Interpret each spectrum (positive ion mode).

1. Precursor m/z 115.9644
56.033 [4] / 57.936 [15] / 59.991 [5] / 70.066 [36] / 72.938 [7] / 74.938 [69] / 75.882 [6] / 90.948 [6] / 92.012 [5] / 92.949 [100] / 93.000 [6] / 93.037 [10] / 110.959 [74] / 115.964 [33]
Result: Reads as inorganic or metal-containing ion. RT = 32.8 min

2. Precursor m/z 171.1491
55.055 [10] <C4H7+> / 57.071 [4] <C4H9+> / 61.917 [4] / 67.055 [6] <C5H7+> / 69.071 [20] <C5H9+> / 72.045 [42] <C3H6NO+ (C6H13N lost)> / 81.071 [4] <C6H9+ (C3H10N2O lost)> / 83.086 [20] <C6H11+ (C3H8N2O lost)> / 89.071 [70] <C3H9N2O+ (C6H10 lost)> / 92.010 [5] / 95.086 [6] <C7H11+ (C2H8N2O lost)> / 97.065 [5] <C6H9O+ (C3H10N2 lost)> / 107.086 [6] <C8H11+ (CH8N2O lost)> / 135.117 [12] / 153.127 [5] / 171.149 [100] <C9H19N2O+ (precursor)>
Result: [M+H]+ of C9H18N2O; best candidate, uncertain: 3-Cyclohexyl-1,1-dimethylurea, CN(C)C(=O)NC1CCCCC1. RT = 32.9 min.
Chance of each structure for C9H18N2O [M+H]+: 3-Cyclohexyl-1,1-dimethylurea, CN(C)C(=O)NC1CCCCC1 (60%); not listed (40%)

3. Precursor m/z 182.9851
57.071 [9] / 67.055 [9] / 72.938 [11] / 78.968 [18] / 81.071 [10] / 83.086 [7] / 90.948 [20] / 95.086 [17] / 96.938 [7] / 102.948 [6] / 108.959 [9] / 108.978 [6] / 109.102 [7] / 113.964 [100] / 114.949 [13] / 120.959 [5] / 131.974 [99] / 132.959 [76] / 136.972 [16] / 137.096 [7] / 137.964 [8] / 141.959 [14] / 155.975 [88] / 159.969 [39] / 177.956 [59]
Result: Reads as inorganic or metal-containing ion. RT = 32.8 min

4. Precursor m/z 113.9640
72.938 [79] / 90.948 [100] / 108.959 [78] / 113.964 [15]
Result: Probably not a sample metabolite as such: iron adduct ion, FeC2H4NO+. RT = 32.9 min

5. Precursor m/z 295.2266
55.019 [8] <C3H3O+> / 55.055 [13] <C4H7+> / 67.055 [44] <C5H7+> / 69.071 [25] <C5H9+> / 71.050 [6] <C4H7O+> / 79.055 [21] <C6H7+> / 81.071 [33] <C6H9+> / 83.050 [8] <C5H7O+> / 83.086 [9] <C6H11+> / 85.066 [6] <C5H9O+> / 91.055 [10] <C7H7+> / 93.070 [31] <C7H9+> / 95.050 [6] <C6H7O+> / 95.086 [43] <C7H11+> / 97.065 [7] <C6H9O+> / 97.102 [7] <C7H13+> / 105.070 [10] <C8H9+> / 107.086 [21] <C8H11+> / 109.065 [6] <C7H9O+> / 109.102 [29] <C8H13+> / 111.081 [6] <C7H11O+> / 119.086 [14] <C9H11+> / 121.101 [20] <C9H13+> / 123.117 [6] <C9H15+> / 133.101 [15] <C10H13+> / 135.117 [17] <C10H15+> / 137.096 [11] <C9H13O+> / 139.112 [5] <C9H15O+> / 145.101 [8] <C11H13+> / 147.117 [9] <C11H15+> / 149.133 [11] <C11H17+> / 159.117 [6] <C12H15+> / 241.195 [8] <C18H25+ (3 H2O lost)> / 259.205 [21] / 277.216 [100] / 295.226 [14] <C18H31O3+ (precursor)>
Result: The ion is C18H31O3+. RT = 33.1 min

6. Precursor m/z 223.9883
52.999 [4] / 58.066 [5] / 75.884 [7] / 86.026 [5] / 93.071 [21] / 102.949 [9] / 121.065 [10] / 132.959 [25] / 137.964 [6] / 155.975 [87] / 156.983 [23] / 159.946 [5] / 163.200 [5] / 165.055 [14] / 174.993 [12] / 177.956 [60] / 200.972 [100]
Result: Reads as inorganic or metal-containing ion. RT = 32.6 min

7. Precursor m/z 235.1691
57.071 [14] <C4H9+> / 67.055 [3] <C5H7+> / 93.070 [4] <C7H9+> / 95.086 [4] <C7H11+> / 113.964 [3] / 114.125 [2] / 119.086 [4] <C9H11+> / 121.102 [5] <C9H13+> / 133.101 [3] <C10H13+> / 141.131 [3] / 179.106 [19] <C11H15O2+ (C4H8 lost)> / 189.164 [5] <C14H21+ (CH2O2 lost)> / 215.997 [3] / 217.194 [3] / 231.020 [2] / 235.169 [100] <C15H23O2+ (precursor)>
Result: Likely formula C15H22O2 ([M+H]+, ion C15H23O2+). RT = 32.7 min.
Chance of each structure for C15H22O2 [M+H]+: 3,5-Ditert-butyl-4-hydroxybenzaldehyde, CC(C)(C)c1cc(C=O)cc(C(C)(C)C)c1O (21%); CC(C)=C1C2CC3C1C(=O)OC3C2C(C)(C)C (11%); 3,5-Di-tert-butylsalicylaldehyde, CC(C)(C)c1cc(C=O)c(O)c(C(C)(C)C)c1 (4%); not listed (64%)

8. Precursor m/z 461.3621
53.003 [5] <C3HO+> / 57.071 [100] <C4H9+> / 71.086 [90] <C5H11+> / 85.102 [98] <C6H13+> / 99.117 [5] <C7H15+> / 141.163 [4] / 149.023 [98] <C8H5O3+>
Result: Tentatively CC(C)CCCCCCCCOC(=O)c1ccccc1C(=O)OCCCCCCCC(C)C or a related isomer (C29H48O4, [M+H]+). Class: Benzene and substituted derivatives. RT = 33.0 min.
Chance of each structure for C29H48O4 [M+H]+: CC(C)CCCCCCCCOC(=O)c1ccccc1C(=O)OCCCCCCCC(C)C (16%); 1-O-decyl 2-O-undecyl benzene-1,2-dicarboxylate, CCCCCCCCCCCOC(=O)c1ccccc1C(=O)OCCCCCCCCCC (8%); CC(C)CCCCCCCCCCOC(=O)c1ccccc1C(=O)OCCCCCC(C)C (5%); 1-O-decyl 2-O-(9-methyldecyl) benzene-1,2-dicarboxylate, CCCCCCCCCCOC(=O)c1ccccc1C(=O)OCCCCCCCCC(C)C (4%); 2-O-(8-methylnonyl) 1-O-undecyl benzene-1,2-dicarboxylate, CCCCCCCCCCCOC(=O)c1ccccc1C(=O)OCCCCCCCC(C)C (3%); not listed (64%)

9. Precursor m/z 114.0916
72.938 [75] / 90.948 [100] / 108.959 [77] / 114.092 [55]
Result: Tentative composition C6H12NO+. Much of the strong signal is not assigned to this ion. RT = 32.6 min

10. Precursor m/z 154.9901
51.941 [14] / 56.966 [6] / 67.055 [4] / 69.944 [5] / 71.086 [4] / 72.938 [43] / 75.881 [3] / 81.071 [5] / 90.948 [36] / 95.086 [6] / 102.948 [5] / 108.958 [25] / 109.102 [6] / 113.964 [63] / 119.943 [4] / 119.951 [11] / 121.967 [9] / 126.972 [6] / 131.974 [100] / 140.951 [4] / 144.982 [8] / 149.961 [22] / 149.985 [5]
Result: Reads as inorganic or metal-containing ion. RT = 32.9 min

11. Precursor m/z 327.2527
53.950 [6] / 57.071 [100] <C4H9+> / 60.080 [6] / 67.055 [11] <C5H7+> / 75.882 [9] / 79.065 [7] / 95.087 [7] <C7H11+> / 109.101 [15] <C8H13+> / 127.112 [25] <C8H15O+> / 327.254 [44] <C19H35O4+ (precursor)>
Result: Tentative composition C19H35O4+. RT = 32.8 min

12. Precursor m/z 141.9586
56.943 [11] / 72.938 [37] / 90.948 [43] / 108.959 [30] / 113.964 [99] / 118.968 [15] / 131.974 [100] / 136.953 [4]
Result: Reads as inorganic or metal-containing ion. RT = 32.8 min

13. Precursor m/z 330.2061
70.066 [14] <C4H8N+> / 72.081 [46] <C4H10N+> / 98.060 [19] <C5H8NO+> / 135.044 [100] <C8H7O2+> / 195.089 [9] / 208.170 [13] <C13H22NO+> / 299.800 [9] / 313.666 [7] / 330.207 [89] <C20H28NO3+ (precursor)>
Result: [M+H]+ of C20H27NO3; best candidate, uncertain: Piperamide-C9:1, O=C(CCCCCCC=Cc1ccc2c(c1)OCO2)N1CCCC1. Class: Benzodioxoles. RT = 32.6 min.
Chance of each structure for C20H27NO3 [M+H]+: Piperamide-C9:1, O=C(CCCCCCC=Cc1ccc2c(c1)OCO2)N1CCCC1 (63%); not listed (37%)

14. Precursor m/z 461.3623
57.071 [100] <C4H9+> / 71.086 [84] <C5H11+> / 85.102 [91] <C6H13+> / 99.117 [8] <C7H15+> / 141.164 [3] / 149.023 [90] <C8H5O3+> / 167.034 [4] <C8H7O4+>
Result: Tentatively CC(C)CCCCCCCCOC(=O)c1ccccc1C(=O)OCCCCCCCC(C)C or a related isomer (C29H48O4, [M+H]+). RT = 32.6 min.
Chance of each structure for C29H48O4 [M+H]+: CC(C)CCCCCCCCOC(=O)c1ccccc1C(=O)OCCCCCCCC(C)C (16%); 1-O-decyl 2-O-undecyl benzene-1,2-dicarboxylate, CCCCCCCCCCCOC(=O)c1ccccc1C(=O)OCCCCCCCCCC (8%); CC(C)CCCCCCCCCCOC(=O)c1ccccc1C(=O)OCCCCCC(C)C (5%); 1-O-decyl 2-O-(9-methyldecyl) benzene-1,2-dicarboxylate, CCCCCCCCCCOC(=O)c1ccccc1C(=O)OCCCCCCCCC(C)C (4%); 2-O-(8-methylnonyl) 1-O-undecyl benzene-1,2-dicarboxylate, CCCCCCCCCCCOC(=O)c1ccccc1C(=O)OCCCCCCCC(C)C (3%); not listed (64%)

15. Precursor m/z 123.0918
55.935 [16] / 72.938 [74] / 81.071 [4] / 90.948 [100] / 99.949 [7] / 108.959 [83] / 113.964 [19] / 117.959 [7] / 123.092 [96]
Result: Reads as inorganic or metal-containing ion. This scan alone may not settle the call. RT = 33.0 min

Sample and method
Mass spectrometer: Q Exactive
Method: iterative inclusion list acquisition
Material: sewage sludge
Study: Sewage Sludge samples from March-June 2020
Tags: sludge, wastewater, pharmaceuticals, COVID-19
